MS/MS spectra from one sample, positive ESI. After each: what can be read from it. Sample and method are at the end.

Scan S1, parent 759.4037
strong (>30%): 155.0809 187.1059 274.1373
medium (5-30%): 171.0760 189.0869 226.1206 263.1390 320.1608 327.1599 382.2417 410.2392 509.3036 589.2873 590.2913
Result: Tentative composition C36H55N8O10+. This scan alone may not settle the call. Estimated probability 0.57. RT 3.6 min.
Annotated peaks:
- 226.1206: C15H16NO+
- 171.0760: C7H11N2O3+
- 155.0809: C7H11N2O2+

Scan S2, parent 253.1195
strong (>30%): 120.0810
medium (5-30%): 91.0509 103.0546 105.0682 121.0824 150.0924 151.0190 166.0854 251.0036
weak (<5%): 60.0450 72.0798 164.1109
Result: Tentatively Ser-phe, NC(CO)C(=O)NC(Cc1ccccc1)C(=O)O or a related isomer (C12H16N2O4, [M+H]+). Class: Carboxylic acids and derivatives. Estimated probability 0.65. RT 0.8 min.
Candidates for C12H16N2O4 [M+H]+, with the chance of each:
- Ser-phe, NC(CO)C(=O)NC(Cc1ccccc1)C(=O)O (65%)
- other (35%)
Annotated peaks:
- 166.0854: C9H12NO2+ (C3H5NO2 lost)
- 150.0924: C9H12NO+
- 120.0810: C8H10N+
- 105.0682: C8H9+
- 103.0546: C8H7+
- 91.0509: C2H7N2O2+
- 72.0798: C4H10N+
- 60.0450: C2H6NO+

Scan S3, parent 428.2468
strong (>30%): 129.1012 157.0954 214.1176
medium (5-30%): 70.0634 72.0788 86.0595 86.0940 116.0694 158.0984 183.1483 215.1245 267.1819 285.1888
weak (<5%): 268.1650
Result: Tentatively CC(C)C(NC(=O)CN)C(=O)NCC(=O)NC(C(=O)N1CCCC1C(=O)O)C(C)C or a related isomer (C19H33N5O6, [M+H]+). Class: Polypeptides. Estimated probability 0.60. RT 2.6 min.
Candidates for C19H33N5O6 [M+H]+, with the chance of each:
- CC(C)C(NC(=O)CN)C(=O)NCC(=O)NC(C(=O)N1CCCC1C(=O)O)C(C)C (60%)
- other (40%)
Annotated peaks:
- 285.1888: C13H25N4O3+
- 268.1650: C13H22N3O3+
- 214.1176: C9H16N3O3+
- 183.1483: C10H19N2O+
- 157.0954: C7H13N2O2+
- 129.1012: C6H13N2O+
- 116.0694: C5H10NO2+
- 86.0595: C4H8NO+
- 72.0788: C4H10N+
- 70.0634: C4H8N+

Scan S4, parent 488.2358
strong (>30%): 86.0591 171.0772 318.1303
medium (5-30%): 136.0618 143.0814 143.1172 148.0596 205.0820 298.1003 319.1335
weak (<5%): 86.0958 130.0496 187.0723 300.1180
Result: Tentatively CC(C)CC(NC(=O)CN)C(=O)N1CC(O)CC1C(=O)NCC(=O)NC(CCC(=O)O)C(=O)O or a related isomer (C20H33N5O9, [M+H]+). Estimated probability 0.52. RT 1.0 min.
Candidates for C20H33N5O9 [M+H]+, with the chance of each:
- CC(C)CC(NC(=O)CN)C(=O)N1CC(O)CC1C(=O)NCC(=O)NC(CCC(=O)O)C(=O)O (31%)
- CCC(C)C(NC(=O)CN)C(=O)N1CC(O)CC1C(=O)NCC(=O)NC(CCC(=O)O)C(=O)O (in silico) (4%)
- other (65%)
Annotated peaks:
- 300.1180: C12H18N3O6+
- 205.0820: C7H13N2O5+
- 187.0723: C7H11N2O4+
- 171.0772: C7H11N2O3+
- 143.1172: C7H15N2O+
- 143.0814: C6H11N2O2+
- 86.0958: C5H12N+
- 86.0591: C4H8NO+

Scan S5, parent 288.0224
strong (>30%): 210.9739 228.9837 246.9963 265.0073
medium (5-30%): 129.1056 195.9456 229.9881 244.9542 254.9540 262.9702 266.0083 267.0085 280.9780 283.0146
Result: Likely metal adduct ion. Estimated probability 0.62. RT 0.8 min.

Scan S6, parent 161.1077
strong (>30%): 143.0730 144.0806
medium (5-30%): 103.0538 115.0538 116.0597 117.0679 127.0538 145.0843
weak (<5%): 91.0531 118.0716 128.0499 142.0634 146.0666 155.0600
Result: Likely Tryptamine, NCCc1c[nH]c2ccccc12 (C10H12N2, [M+H]+). Class: Indoles and derivatives. Estimated probability 0.83. RT 1.2 min.
Candidates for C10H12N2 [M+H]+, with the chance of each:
- Tryptamine, NCCc1c[nH]c2ccccc12 (83%)
- other (17%)
Annotated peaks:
- 144.0806: C10H10N+ (NH3 lost)
- 117.0679: C9H9+ (CH4N2 lost)
- 115.0538: C9H7+ (CH6N2 lost)
- 103.0538: C8H7+ (C2H6N2 lost)
- 91.0531: C7H7+ (C3H6N2 lost)

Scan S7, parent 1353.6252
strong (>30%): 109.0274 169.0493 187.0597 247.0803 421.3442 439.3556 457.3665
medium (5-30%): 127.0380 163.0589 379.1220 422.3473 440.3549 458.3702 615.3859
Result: Ion C63H101O31+, likely [M+H]+ of C63H100O31; structure open. Class: Organooxygen compounds. Estimated probability 0.89. RT 4.3 min.
Candidates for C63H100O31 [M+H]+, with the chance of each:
- CC(=O)OCC1OC(OC2C(O)COC(OC3C(O)C(C)(C)CC4C5=CCC6C7(C)CCC(OC8OC(C(=O)O)C(O)C(O)C8OC8OC(CO)C(O)C(O)C8OC8OC(CO)C(O)C(O)C8O)C(C)(CO)C7CCC6(C)C5(C)CCC43C)C2O)C(O)C(O)C1OC(C)=O (in silico) (7%)
- CC(=O)OCC1OC(OC2C(O)COC(OC3C(O)C(C)(C)CC4C5=CCC6C7(C)CCC(OC8OC(C(=O)O)C(O)C(O)C8OC8OC(CO)C(O)C(O)C8OC8OC(CO)C(O)C(O)C8O)C(C)(CO)C7CCC6(C)C5(C)CCC43C)C2O)C(O)C(OC(C)=O)C1O (in silico) (5%)
- other (88%)
Annotated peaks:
- 457.3665: C30H49O3+
- 439.3556: C30H47O2+
- 421.3442: C30H45O+
- 379.1220: C15H23O11+
- 247.0803: C10H15O7+
- 187.0597: C8H11O5+
- 169.0493: C8H9O4+
- 163.0589: C6H11O5+
- 127.0380: C6H7O3+
- 109.0274: C6H5O2+

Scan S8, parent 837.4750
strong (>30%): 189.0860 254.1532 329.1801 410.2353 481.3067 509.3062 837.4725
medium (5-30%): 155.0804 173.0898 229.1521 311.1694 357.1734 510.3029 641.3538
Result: Ion C38H65N10O11+, likely [M+H]+ of C38H64N10O11; structure open. Class: Polypeptides. Estimated probability 0.87. RT 3.3 min.
Candidates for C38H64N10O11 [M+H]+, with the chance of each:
- CC(C)C(N)C(=O)N1CCCC1C(=O)NCC(=O)NC(C(=O)NCC(=O)NC(C(=O)N1CCCC1C(=O)NCC(=O)NC(C(=O)NCC(=O)O)C(C)C)C(C)C)C(C)C (46%)
- other (54%)
Annotated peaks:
- 837.4725: precursor
- 155.0804: C7H11N2O2+

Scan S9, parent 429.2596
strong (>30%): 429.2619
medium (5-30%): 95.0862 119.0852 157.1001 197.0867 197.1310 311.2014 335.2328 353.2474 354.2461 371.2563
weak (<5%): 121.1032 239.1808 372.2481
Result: Tentative composition C24H38NaO5+. Estimated probability 0.56. RT 4.4 min.
Annotated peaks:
- 429.2619: precursor
- 311.2014: C21H27O2+
- 239.1808: C18H23+
- 157.1001: C12H13+
- 119.0852: C9H11+
- 95.0862: C7H11+

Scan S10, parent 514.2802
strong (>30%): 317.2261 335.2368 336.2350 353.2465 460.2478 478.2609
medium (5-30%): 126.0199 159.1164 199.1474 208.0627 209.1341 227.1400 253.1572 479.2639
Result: Tentatively 7-oxo-taurodeoxycholate, CC(CCC(=O)NCCS(=O)(=O)O)C1CCC2C3C(=O)CC4CC(O)CCC4(C)C3CC(O)C12C (C26H43NO7S, [M+H]+). Class: Steroids and steroid derivatives. Estimated probability 0.69. RT 4.1 min.
Candidates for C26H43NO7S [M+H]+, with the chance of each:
- 7-oxo-taurodeoxycholate, CC(CCC(=O)NCCS(=O)(=O)O)C1CCC2C3C(=O)CC4CC(O)CCC4(C)C3CC(O)C12C (69%)
- other (31%)
Annotated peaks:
- 478.2609: C26H40NO5S+ (2 H2O lost)
- 460.2478: C26H38NO4S+ (3 H2O lost)
- 253.1572: C18H21O+
- 227.1400: C16H19O+
- 208.0627: C7H14NO4S+
- 199.1474: C15H19+
- 159.1164: C12H15+

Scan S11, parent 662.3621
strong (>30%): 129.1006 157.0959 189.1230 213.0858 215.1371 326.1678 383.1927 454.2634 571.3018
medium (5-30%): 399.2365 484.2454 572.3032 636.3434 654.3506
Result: Precursor loses C3H9NO2 to 571.3018. RT 3.9 min.

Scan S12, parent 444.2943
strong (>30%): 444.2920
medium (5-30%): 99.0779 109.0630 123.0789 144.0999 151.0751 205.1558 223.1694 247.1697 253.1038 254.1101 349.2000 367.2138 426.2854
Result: Tentative composition C23H42NO7+. Estimated probability 0.59. RT 4.1 min.
Annotated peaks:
- 444.2920: precursor
- 426.2854: C23H40NO6+ (H2O lost)
- 367.2138: C20H31O6+ (C3H11NO lost)
- 349.2000: C20H29O5+ (C3H13NO2 lost)
- 223.1694: C14H23O2+
- 205.1558: C14H21O+
- 151.0751: C9H11O2+
- 144.0999: C7H14NO2+
- 123.0789: C8H11O+
- 109.0630: C7H9O+

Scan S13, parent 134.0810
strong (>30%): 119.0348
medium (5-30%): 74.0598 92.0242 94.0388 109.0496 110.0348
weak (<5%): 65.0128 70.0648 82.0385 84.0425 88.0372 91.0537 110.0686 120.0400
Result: Precursor loses C2H4O2 to 74.0598. Small ions: 74.0598 C3H8NO+. RT 0.2 min.

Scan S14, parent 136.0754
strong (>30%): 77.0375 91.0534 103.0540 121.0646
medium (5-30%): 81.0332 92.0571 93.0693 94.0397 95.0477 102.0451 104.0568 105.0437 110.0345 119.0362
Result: Composition C8H10NO+; not identified further. RT 0.3 min.

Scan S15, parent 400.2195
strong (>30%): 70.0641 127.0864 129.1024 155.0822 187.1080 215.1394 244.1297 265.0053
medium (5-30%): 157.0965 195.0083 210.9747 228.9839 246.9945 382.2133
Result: Ion C17H30N5O6+, likely [M+H]+ of C17H29N5O6; structure open. Estimated probability 0.82. RT 0.8 min.
Annotated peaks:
- 215.1394: C10H19N2O3+
- 187.1080: C8H15N2O3+
- 157.0965: C7H13N2O2+
- 155.0822: C7H11N2O2+
- 129.1024: C6H13N2O+
- 127.0864: C6H11N2O+
- 70.0641: C4H8N+

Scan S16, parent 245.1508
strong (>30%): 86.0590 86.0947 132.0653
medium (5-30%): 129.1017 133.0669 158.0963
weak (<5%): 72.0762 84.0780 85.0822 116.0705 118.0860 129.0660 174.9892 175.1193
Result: Ion C11H21N2O4+, likely [M+H]+ of C11H20N2O4; structure open. Class: Carboxylic acids and derivatives. Estimated probability 0.86. RT 0.4 min.
Candidates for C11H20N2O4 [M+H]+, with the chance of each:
- CC(C)CC(N)C(=O)N1CC(O)CC1C(=O)O (14%)
- isoleucyl-hydroxyproline, CCC(C)C(N)C(=O)N1CC(O)CC1C(=O)O (10%)
- other (76%)
Annotated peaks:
- 132.0653: C5H10NO3+
- 129.1017: C6H13N2O+
- 86.0947: C5H12N+
- 86.0590: C4H8NO+

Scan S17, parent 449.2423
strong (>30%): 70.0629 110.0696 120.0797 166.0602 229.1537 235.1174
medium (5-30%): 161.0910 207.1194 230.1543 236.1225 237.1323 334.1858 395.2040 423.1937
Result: Likely magnesium adduct ion: MgC17H37N4O8+. Estimated probability 0.81. RT 3.5 min.

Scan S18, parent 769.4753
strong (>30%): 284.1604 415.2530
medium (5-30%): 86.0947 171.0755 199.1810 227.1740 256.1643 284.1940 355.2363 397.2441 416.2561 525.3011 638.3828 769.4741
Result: Ion C36H65N8O10+, likely [M+H]+ of C36H64N8O10; structure open. Estimated probability 0.78. RT 3.9 min.
Annotated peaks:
- 769.4741: precursor
- 256.1643: C12H22N3O3+
- 199.1810: C11H23N2O+
- 171.0755: C7H11N2O3+
- 86.0947: C5H12N+

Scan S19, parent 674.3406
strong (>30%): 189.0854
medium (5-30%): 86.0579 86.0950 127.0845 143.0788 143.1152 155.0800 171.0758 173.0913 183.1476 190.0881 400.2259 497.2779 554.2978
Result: Small ions: 86.0950 C5H12N+, 86.0579 C4H8NO+. RT 3.2 min.

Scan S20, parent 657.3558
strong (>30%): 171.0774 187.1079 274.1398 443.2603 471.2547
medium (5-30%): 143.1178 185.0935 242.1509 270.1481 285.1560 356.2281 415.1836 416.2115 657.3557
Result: Unassigned. RT 2.8 min.

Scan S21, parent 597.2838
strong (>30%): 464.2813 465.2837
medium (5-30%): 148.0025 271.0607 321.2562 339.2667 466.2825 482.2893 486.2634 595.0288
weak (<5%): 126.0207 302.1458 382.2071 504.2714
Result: Likely taurodeoxycholic acid 3-sulfate, CC(CCC(=O)NCCS(=O)(=O)O)C1CCC2C3CCC4CC(OS(=O)(=O)O)CCC4(C)C3CC(O)C12C or a close isomer (C26H45NO9S2, [M+NH4]+). Class: Steroids and steroid derivatives. Estimated probability 0.78. RT 4.3 min.
Candidates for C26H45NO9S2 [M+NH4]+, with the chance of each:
- taurodeoxycholic acid 3-sulfate, CC(CCC(=O)NCCS(=O)(=O)O)C1CCC2C3CCC4CC(OS(=O)(=O)O)CCC4(C)C3CC(O)C12C (45%)
- Taurochenodeoxycholic acid 3-sulfate, CC(CCC(=O)NCCS(=O)(=O)O)C1CCC2C3C(O)CC4CC(OS(=O)(=O)O)CCC4(C)C3CCC12C (21%)
- Taurochenodeoxycholic acid 7-sulfate, CC(CCC(=O)NCCS(=O)(=O)O)C1CCC2C3C(OS(=O)(=O)O)CC4CC(O)CCC4(C)C3CCC12C (4%)
- other (30%)
Annotated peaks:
- 126.0207: C2H8NO3S+

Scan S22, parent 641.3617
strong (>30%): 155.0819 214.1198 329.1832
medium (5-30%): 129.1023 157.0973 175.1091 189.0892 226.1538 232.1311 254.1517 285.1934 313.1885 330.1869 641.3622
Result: Tentatively CC(C)C(NC(=O)CN)C(=O)NCC(=O)NC(C(=O)N1CCCC1C(=O)NCC(=O)NC(C(=O)NCC(=O)O)C(C)C)C(C)C or a related isomer (C28H48N8O9, [M+H]+). Class: Polypeptides. Estimated probability 0.60. RT 3.0 min.
Candidates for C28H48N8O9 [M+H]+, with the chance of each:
- CC(C)C(NC(=O)CN)C(=O)NCC(=O)NC(C(=O)N1CCCC1C(=O)NCC(=O)NC(C(=O)NCC(=O)O)C(C)C)C(C)C (60%)
- other (40%)
Annotated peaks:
- 641.3622: precursor
- 226.1538: C11H20N3O2+
- 157.0973: C7H13N2O2+
- 155.0819: C7H11N2O2+
- 129.1023: C6H13N2O+

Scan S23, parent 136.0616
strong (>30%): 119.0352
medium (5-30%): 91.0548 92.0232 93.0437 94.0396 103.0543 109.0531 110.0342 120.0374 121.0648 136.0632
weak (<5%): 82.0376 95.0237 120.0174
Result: Tentative composition C4H10NO4+. This scan alone may not settle the call. Estimated probability 0.84. RT 0.3 min.
Annotated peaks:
- 119.0352: C4H7O4+ (NH3 lost)

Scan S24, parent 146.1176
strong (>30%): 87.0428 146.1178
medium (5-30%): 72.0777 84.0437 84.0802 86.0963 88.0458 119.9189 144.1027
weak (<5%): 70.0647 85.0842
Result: Tentatively Acetylcholine, CC(=O)OCC[N+](C)(C)C (C7H16NO2, [M]+). Estimated probability 0.56. RT 0.2 min.
Candidates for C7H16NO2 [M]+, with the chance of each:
- Acetylcholine, CC(=O)OCC[N+](C)(C)C (56%)
- Deoxycarnitine, C[N+](C)(C)CCCC(=O)O (9%)
- other (35%)
Annotated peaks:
- 146.1178: precursor
- 87.0428: C4H7O2+ (C3H9N lost)
- 86.0963: C5H12N+ (C2H4O2 lost)
- 84.0802: C5H10N+ (C2H6O2 lost)
- 84.0437: C4H6NO+ (C3H10O lost)

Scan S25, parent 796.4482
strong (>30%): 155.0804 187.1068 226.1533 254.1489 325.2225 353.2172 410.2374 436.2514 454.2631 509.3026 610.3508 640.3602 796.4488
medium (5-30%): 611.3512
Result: Tentative composition C36H62N9O11+. Estimated probability 0.65. RT 3.1 min.
Annotated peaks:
- 796.4488: precursor
- 187.1068: C8H15N2O3+
- 155.0804: C7H11N2O2+

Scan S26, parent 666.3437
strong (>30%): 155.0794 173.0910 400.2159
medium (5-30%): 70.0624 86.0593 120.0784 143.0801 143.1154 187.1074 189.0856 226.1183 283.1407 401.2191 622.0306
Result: Tentative composition C30H48N7O10+. This scan alone may not settle the call. Estimated probability 0.60. RT 3.3 min.
Annotated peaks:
- 226.1183: C10H16N3O3+
- 187.1074: C8H15N2O3+
- 173.0910: C7H13N2O3+
- 143.0801: C6H11N2O2+
- 86.0593: C4H8NO+

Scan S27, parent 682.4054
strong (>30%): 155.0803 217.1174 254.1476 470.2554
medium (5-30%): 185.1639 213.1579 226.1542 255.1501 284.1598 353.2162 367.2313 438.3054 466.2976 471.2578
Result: Tentative composition C32H56N7O9+. Estimated probability 0.58. RT 3.2 min.
Annotated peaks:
- 226.1542: C11H20N3O2+
- 213.1579: C11H21N2O2+
- 185.1639: C10H21N2O+
- 155.0803: C7H11N2O2+

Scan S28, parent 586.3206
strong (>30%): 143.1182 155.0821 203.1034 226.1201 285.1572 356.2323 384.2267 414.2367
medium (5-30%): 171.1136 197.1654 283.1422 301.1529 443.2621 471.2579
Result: Ion C25H44N7O9+, likely [M+H]+ of C25H43N7O9; structure open. This scan alone may not settle the call. Estimated probability 0.71. RT 2.8 min.
Annotated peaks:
- 356.2323: C21H30N3O2+
- 197.1654: C11H21N2O+
- 171.1136: C8H15N2O2+
- 155.0821: C7H11N2O2+
- 143.1182: C7H15N2O+

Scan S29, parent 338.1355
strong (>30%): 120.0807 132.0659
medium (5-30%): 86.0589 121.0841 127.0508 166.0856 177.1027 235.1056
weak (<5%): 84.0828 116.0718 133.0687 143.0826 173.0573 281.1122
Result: Tentatively Gly-Asp-Phe, NCC(=O)NC(CC(=O)O)C(=O)NC(Cc1ccccc1)C(=O)O or a related isomer (C15H19N3O6, [M+H]+). Estimated probability 0.52. RT 1.1 min.
Candidates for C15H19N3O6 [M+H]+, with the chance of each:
- Gly-Asp-Phe, NCC(=O)NC(CC(=O)O)C(=O)NC(Cc1ccccc1)C(=O)O (32%)
- other (68%)
Annotated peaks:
- 235.1056: C12H15N2O3+
- 177.1027: C10H13N2O+
- 166.0856: C9H12NO2+
- 143.0826: C6H11N2O2+
- 132.0659: C5H10NO3+
- 127.0508: C5H7N2O2+
- 120.0807: C8H10N+
- 86.0589: C4H8NO+

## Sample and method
Source: Acinonyx jubatus
Instrument: maXis
Study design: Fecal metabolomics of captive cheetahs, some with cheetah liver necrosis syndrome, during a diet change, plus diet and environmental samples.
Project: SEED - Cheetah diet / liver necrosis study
